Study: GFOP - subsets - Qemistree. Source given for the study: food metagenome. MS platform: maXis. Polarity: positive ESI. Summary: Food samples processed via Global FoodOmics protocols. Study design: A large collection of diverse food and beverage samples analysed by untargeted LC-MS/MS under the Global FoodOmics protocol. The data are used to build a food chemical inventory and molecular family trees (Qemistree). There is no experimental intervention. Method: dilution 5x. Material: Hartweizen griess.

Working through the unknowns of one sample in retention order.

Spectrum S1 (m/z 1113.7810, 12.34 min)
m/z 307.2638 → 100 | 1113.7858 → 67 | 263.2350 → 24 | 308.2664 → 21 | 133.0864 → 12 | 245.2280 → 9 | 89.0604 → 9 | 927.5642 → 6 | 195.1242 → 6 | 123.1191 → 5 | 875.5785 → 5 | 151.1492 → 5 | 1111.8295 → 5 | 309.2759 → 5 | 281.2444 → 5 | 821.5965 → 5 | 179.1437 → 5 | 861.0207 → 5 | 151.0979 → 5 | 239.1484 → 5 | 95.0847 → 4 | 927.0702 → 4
By mass alone: 133.0864 C6H13O3+, 89.0604 C4H9O2+.

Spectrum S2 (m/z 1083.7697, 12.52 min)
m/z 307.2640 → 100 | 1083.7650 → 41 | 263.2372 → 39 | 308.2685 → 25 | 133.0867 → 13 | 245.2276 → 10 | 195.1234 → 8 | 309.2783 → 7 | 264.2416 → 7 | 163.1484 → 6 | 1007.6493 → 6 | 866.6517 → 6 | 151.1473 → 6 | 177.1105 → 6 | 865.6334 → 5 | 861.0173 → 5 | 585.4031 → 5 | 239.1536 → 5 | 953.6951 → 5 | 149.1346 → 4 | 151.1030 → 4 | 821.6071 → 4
By mass alone: 163.1484 C12H19+, 133.0867 C6H13O3+.

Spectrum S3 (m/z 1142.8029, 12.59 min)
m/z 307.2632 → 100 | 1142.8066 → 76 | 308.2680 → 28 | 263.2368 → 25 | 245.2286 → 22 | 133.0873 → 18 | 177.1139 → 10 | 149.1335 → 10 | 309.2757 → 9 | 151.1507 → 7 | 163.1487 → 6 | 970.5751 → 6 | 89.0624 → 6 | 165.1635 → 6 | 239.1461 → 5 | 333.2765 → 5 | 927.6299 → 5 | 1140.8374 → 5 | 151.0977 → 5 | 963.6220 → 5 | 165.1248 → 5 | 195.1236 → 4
By mass alone: 165.1635 C12H21+, 163.1487 C12H19+.

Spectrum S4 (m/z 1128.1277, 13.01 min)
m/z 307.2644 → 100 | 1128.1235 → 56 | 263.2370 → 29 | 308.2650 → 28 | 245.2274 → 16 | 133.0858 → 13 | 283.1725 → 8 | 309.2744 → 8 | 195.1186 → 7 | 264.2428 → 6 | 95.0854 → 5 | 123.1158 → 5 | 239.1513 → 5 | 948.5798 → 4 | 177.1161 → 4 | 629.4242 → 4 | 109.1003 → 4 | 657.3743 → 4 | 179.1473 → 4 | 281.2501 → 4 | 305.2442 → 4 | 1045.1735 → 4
By mass alone: 133.0858 C6H13O3+, 95.0854 C7H11+.

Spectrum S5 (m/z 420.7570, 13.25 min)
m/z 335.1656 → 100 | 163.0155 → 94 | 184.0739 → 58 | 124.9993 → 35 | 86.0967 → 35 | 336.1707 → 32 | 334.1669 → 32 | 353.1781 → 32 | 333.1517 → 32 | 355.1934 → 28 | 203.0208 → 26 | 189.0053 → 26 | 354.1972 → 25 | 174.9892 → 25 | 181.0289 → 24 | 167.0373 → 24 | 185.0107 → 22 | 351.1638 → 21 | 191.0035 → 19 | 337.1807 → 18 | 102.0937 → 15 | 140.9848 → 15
By mass alone: 86.0967 C5H12N+.
